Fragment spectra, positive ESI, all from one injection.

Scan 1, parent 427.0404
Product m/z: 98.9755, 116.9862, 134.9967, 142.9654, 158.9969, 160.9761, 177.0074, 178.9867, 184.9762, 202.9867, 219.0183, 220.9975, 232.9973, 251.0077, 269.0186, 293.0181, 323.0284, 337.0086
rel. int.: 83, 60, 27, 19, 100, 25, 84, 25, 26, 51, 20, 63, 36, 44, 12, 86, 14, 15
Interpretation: Mass differences fit C6H8O6 to 251.0077. Tentative formulas, best first: C10H21O14P2+ 0.66. The first would be C10H20O14P2 as [M+H]+. Under C10H21O14P2+: fragment formulas: 337.0086 C7H15O11P2+, 323.0284 C7H17O10P2+, 293.0181 C6H15O9P2+, 269.0186 C4H15O9P2+, 251.0077 C4H13O8P2+, 232.9973 C4H11O7P2+, 220.9975 C3H11O7P2+, 219.0183 C4H13O6P2+, 202.9867 C3H9O6P2+, 184.9762 C3H7O5P2+, 178.9867 CH9O6P2+, 177.0074 C2H11O5P2+, 160.9761 CH7O5P2+, 158.9969 C2H9O4P2+, 142.9654 CH5O4P2+, 116.9862 H7O3P2+. RT = 3.0 min

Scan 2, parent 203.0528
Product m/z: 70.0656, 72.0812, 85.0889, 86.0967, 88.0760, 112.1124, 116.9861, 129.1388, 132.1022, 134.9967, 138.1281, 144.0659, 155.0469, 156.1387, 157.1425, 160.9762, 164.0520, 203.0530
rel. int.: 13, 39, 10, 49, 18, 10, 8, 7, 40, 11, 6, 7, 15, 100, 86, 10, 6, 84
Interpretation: No annotation. RT = 3.0 min

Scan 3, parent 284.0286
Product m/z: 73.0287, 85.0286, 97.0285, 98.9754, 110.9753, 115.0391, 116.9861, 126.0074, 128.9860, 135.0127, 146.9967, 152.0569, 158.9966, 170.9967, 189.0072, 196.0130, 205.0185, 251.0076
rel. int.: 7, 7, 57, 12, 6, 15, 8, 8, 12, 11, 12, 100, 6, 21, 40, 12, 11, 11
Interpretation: Small ions: 97.0285 C5H5O2+, 73.0287 C3H5O2+. RT = 2.8 min

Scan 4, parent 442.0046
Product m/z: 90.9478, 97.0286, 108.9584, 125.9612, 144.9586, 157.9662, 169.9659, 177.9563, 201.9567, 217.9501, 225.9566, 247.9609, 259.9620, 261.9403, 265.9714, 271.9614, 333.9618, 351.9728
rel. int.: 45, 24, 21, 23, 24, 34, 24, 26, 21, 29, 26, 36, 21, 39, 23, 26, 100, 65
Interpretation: Likely inorganic or metal-containing ion. Estimated probability 0.80. RT = 3.0 min

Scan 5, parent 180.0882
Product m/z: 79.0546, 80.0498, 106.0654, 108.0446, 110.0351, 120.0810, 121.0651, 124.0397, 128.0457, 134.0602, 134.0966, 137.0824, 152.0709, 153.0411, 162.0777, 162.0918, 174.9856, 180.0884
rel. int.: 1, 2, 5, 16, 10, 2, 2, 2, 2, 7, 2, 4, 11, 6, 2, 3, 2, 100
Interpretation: [M+H]+ of C7H9N5O; a weak lead is CN(C)c1nc2nc[nH]c2c(=O)[nH]1 or something close to it. RT = 3.3 min

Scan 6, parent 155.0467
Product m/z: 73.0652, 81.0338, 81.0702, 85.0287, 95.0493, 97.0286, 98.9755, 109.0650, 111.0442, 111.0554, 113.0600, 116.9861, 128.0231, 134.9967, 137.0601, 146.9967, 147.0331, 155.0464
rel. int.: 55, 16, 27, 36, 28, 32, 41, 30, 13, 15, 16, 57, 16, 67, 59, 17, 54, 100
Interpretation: Small ions: 111.0554 C5H7N2O+, 111.0442 C6H7O2+, 97.0286 C5H5O2+, 85.0287 C4H5O2+, 81.0338 C5H5O+, 73.0652 C4H9O+. RT = 3.0 min

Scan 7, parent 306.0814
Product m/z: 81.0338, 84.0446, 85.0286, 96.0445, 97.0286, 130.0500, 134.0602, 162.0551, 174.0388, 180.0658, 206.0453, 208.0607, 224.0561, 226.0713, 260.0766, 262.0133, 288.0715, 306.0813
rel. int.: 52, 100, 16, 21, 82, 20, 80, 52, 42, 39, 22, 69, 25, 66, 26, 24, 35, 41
ann: C5H5O+, C4H6NO+, C4H5O2+, C5H6NO+, C5H5O2+, C5H8NO3+ (C5H5N4NaO2 lost), C8H8NO+ (C2H5N4NaO4 lost), -, C5H5N5NaO+ (C5H8O4 lost), -, -, -, -, -, C9H11N5NaO3+ (CH2O2 lost), -, C10H11N5NaO4+ (H2O lost), precursor
Interpretation: Tentative composition C10H13N5NaO5+. Another ion of the same compound would help confirm this. Estimated probability 0.74. RT = 2.9 min

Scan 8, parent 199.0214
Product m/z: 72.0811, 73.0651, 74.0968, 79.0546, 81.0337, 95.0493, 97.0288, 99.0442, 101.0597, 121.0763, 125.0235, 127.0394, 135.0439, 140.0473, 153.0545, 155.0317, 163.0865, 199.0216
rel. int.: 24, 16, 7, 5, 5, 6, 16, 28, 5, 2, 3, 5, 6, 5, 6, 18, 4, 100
ann: -, -, -, -, C5H5O+ (CH3NaO5 lost), -, C5H5O2+ (CH3NaO4 lost), -, -, -, C6H5O3+ (H3NaO3 lost), -, -, -, -, C5H8NaO4+ (CO2 lost), -, precursor
Interpretation: Ion C6H8NaO6+, likely [M+Na]+ of C6H8O6; structure open. Estimated probability 0.76. RT = 2.9 min.
Ranked candidates for C6H8O6 [M+Na]+: Ascorbic acid, O=C1OC(C(O)CO)C(O)=C1O: 11%; 3,6-bis(hydroxymethyl)-1,4-dioxane-2,5-dione, O=C1OC(CO)C(=O)OC1CO: 3%; other: 86%

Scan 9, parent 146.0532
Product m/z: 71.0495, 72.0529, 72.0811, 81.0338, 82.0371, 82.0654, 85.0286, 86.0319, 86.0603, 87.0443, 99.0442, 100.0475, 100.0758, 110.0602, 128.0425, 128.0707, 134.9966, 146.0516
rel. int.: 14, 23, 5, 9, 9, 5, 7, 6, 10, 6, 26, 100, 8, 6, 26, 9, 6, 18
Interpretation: Ion formula C6H9O4+; adduct and structure open. What was isolated is the M+1 isotope of that ion. RT = 3.3 min

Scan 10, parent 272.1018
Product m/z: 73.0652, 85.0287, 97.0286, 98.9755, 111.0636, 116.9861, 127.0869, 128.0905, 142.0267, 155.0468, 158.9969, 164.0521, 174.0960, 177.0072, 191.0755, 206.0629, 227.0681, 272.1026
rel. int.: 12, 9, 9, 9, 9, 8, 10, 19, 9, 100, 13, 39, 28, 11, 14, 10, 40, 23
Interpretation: Small ions: 127.0869 C6H11N2O+, 97.0286 C5H5O2+, 85.0287 C4H5O2+, 73.0652 C4H9O+. RT = 3.1 min

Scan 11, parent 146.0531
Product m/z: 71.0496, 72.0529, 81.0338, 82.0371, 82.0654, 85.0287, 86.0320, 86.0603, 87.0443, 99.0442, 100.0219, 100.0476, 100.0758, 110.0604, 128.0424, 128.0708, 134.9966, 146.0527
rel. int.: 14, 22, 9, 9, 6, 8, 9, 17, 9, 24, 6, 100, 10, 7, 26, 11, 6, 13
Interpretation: Ion formula C6H9O4+; adduct and structure open. What was isolated is the M+1 isotope of that ion. RT = 3.0 min

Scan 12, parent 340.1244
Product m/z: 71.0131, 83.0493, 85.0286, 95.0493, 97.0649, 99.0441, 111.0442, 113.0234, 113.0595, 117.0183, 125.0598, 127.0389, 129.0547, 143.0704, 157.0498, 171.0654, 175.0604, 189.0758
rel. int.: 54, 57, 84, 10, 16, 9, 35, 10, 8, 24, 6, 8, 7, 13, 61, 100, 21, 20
ann: C3H3O2+, C5H7O+, C4H5O2+, C6H7O+, C6H9O+, C5H7O2+, C6H7O2+, C5H5O3+, C6H9O2+, C4H5O4+, C7H9O2+, C6H7O3+, C6H9O3+, C7H11O3+ (C5H11NO7 lost), C7H9O4+ (C5H13NO6 lost), C8H11O4+ (C4H11NO6 lost), C7H11O5+ (C5H11NO5 lost), C8H13O5+ (C4H9NO5 lost)
Interpretation: Ion C12H22NO10+, likely [M+NH4]+ of C12H18O10; structure open. Estimated probability 0.76. RT = 2.8 min.
Ranked candidates for C12H18O10 [M+NH4]+: Lepidimoic acid, CC1OC(O)C(OC2OC(C(=O)O)=CC(O)C2O)C(O)C1O: 17%; CC(O)C(O)C(O)C(C=O)OC1OC(C(=O)O)=CC(O)C1O: 3%; other: 80%

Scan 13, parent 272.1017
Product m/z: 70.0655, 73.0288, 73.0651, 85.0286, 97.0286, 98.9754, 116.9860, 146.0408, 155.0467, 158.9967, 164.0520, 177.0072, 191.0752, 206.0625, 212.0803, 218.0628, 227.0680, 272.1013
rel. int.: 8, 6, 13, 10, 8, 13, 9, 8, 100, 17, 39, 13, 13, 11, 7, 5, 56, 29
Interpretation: Small ions: 97.0286 C5H5O2+, 85.0286 C4H5O2+, 73.0651 C4H9O+, 73.0288 C3H5O2+, 70.0655 C4H8N+. RT = 2.8 min

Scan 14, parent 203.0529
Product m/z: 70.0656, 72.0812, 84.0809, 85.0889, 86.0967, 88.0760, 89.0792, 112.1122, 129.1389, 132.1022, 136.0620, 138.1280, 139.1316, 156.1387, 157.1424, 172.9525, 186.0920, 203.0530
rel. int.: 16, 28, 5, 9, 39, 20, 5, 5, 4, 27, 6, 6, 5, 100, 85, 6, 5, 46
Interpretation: Small ions: 136.0620 C5H6N5+. RT = 3.3 min

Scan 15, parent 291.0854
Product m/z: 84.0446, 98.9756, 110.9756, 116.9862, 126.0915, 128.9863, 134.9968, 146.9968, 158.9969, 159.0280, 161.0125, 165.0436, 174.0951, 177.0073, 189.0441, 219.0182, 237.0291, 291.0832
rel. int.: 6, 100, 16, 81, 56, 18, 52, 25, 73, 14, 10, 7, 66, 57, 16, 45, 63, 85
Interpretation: Small ions: 126.0915 C7H12NO+, 84.0446 C4H6NO+. RT = 3.0 min

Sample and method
Sample origin: Solanum lycopersicum
Instrument: Q Exactive
This injection: method: Scherzo column, positive ESI, Q Exactive; material: Locular Tissue; extract: methanol-water (1:1)
Data set: Tomato Endophyte Positive Mode
Accession: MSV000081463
